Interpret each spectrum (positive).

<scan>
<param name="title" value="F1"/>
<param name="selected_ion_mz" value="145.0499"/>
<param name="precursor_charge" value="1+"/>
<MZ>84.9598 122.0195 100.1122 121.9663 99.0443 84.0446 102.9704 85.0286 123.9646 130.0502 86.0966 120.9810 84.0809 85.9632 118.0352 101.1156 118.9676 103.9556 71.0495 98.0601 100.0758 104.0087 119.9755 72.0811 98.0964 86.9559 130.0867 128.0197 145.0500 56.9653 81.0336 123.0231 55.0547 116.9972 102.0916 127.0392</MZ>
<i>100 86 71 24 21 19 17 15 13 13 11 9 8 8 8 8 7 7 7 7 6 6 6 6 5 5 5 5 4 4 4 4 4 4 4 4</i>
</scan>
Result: Mass differences fit CH2O2 to 99.0443, C2H4O2 to 85.0286. Low-mass fragments fit 99.0443 C5H7O2+, 85.0286 C4H5O2+, 84.0446 C4H6NO+, 71.0495 C4H7O+. Possible markers: 84.0446 (glutamate or glutamine fragment). No formula scored well. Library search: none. Observed at 0.8 min.

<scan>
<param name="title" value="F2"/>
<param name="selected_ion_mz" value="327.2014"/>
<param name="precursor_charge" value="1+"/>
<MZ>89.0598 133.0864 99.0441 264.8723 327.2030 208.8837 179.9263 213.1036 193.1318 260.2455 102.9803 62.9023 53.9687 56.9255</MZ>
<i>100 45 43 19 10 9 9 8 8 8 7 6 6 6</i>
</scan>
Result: [M+H]+ of C14H30O8: heptaethylene glycol, OCCOCCOCCOCCOCCOCCOCCO. This scan alone may not settle the call. Observed at 2.2 min.
Chance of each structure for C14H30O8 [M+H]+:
  heptaethylene glycol, OCCOCCOCCOCCOCCOCCOCCO (0.92)
  other (0.08)
Peak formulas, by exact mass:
  89.0598 C4H9O2+ from *CCOCCO
  99.0441 C5H7O2+
  133.0864 C6H13O3+ from *CCOCCOCCO
  327.2030 precursor

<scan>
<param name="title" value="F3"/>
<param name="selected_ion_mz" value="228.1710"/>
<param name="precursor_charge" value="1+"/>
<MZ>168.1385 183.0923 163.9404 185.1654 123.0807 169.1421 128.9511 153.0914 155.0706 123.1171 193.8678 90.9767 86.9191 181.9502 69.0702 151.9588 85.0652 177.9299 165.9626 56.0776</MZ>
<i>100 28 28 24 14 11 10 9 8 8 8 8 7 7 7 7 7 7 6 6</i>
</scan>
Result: Ion formula probably C11H22N3O2+. Another ion of the same compound would help confirm this. Observed at 2.4 min.
Peak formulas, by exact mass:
  69.0702 C5H9+ (C6H13N3O2 lost)
  85.0652 C5H9O+ (C6H13N3O lost)
  123.0807 C8H11O+ (C3H11N3O lost)
  123.1171 C9H15+ (C2H7N3O2 lost)
  153.0914 C9H13O2+ (C2H9N3 lost)
  168.1385 C10H18NO+ (CH4N2O lost)
  185.1654 C10H21N2O+ (HNCO lost)

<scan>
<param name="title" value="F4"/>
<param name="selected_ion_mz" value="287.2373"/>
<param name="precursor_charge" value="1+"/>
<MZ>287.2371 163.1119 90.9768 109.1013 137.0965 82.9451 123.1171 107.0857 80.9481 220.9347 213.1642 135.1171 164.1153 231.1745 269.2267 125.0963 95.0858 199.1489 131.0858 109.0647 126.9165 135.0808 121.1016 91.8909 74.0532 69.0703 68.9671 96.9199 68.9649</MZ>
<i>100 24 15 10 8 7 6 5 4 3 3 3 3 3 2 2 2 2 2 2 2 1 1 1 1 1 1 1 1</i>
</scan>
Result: The ion is C20H31O+. This scan alone may not settle the call. Observed at 6.5 min.
Chance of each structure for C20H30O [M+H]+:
  COC1=CCC2=C(CCC3C2CCC2(C)C(C)CCC32)C1 (0.06)
  COC1=CCC2=C(CCC3C2CCC2(C)CC(C)CC32)C1 (0.04)
  other (0.90)
Peak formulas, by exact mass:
  69.0703 C5H9+
  95.0858 C7H11+ (C13H20O lost)
  107.0857 C8H11+ (C12H20O lost)
  109.0647 C7H9O+ (C13H22 lost)
  109.1013 C8H13+ (C12H18O lost)
  121.1016 C9H13+ (C11H18O lost)
  123.1171 C9H15+ (C11H16O lost)
  125.0963 C8H13O+ (C12H18 lost)
  131.0858 C10H11+ (C10H20O lost)
  135.0808 C9H11O+ (C11H20 lost)
  135.1171 C10H15+ (C10H16O lost)
  137.0965 C9H13O+ (C11H18 lost)
  163.1119 C11H15O+ (C9H16 lost)
  199.1489 C15H19+ (C5H12O lost)
  213.1642 C16H21+ (C4H10O lost)
  231.1745 C16H23O+ (C4H8 lost)
  269.2267 C20H29+ (H2O lost)
  287.2371 precursor

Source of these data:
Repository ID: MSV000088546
